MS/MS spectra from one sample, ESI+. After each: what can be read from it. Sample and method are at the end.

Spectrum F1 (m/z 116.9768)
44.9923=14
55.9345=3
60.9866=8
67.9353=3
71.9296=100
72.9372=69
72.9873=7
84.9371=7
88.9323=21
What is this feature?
Likely inorganic or metal-containing ion.

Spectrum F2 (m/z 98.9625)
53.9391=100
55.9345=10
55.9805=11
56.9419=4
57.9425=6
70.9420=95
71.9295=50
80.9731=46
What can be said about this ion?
Likely inorganic or metal-containing ion.

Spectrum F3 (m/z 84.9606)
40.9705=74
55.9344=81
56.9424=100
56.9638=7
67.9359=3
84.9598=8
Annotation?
Likely inorganic or metal-containing ion.

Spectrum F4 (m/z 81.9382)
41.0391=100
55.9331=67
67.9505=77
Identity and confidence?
Likely inorganic or metal-containing ion.

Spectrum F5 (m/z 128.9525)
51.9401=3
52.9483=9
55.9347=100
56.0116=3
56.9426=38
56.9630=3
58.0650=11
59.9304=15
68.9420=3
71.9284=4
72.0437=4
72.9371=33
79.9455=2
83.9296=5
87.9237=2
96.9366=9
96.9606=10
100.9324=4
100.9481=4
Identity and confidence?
Likely inorganic or metal-containing ion.

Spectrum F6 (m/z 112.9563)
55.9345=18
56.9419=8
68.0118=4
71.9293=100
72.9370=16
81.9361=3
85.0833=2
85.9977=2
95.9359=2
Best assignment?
Likely inorganic or metal-containing ion.

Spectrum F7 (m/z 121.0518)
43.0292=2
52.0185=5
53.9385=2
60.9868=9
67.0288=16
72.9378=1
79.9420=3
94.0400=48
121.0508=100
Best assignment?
Likely Purine, c1ncc2nc[nH]c2n1 (C5H4N4, [M+H]+). Class: Diazines.
Possible structures for C5H4N4 [M+H]+ (probability): 80% Purine, c1ncc2nc[nH]c2n1 | 4% 4-aminopyrimidine-5-carbonitrile, N#Cc1cncnc1N | 3% 1H-pyrrolo[2,3-d]imidazol-5-imine, N=C1C=c2[nH]cnc2=N1 | 13% none of these
Peaks: 52.0185 C3H2N+ loss of C2H3N3 | 67.0288 C3H3N2+ loss of C2H2N2 | 94.0400 C4H4N3+ loss of HCN | 121.0508 precursor

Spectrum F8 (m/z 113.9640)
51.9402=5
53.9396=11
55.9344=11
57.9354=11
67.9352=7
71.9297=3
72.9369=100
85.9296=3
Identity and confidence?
Likely inorganic or metal-containing ion.

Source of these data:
Sample origin: Homo sapiens
MS platform: 6545 Q-TOF LC/MS
Sample metadata: dose: 25 uL injection
Title: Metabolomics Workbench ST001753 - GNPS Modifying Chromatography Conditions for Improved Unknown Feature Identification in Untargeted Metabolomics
Keywords: GNPS
MassIVE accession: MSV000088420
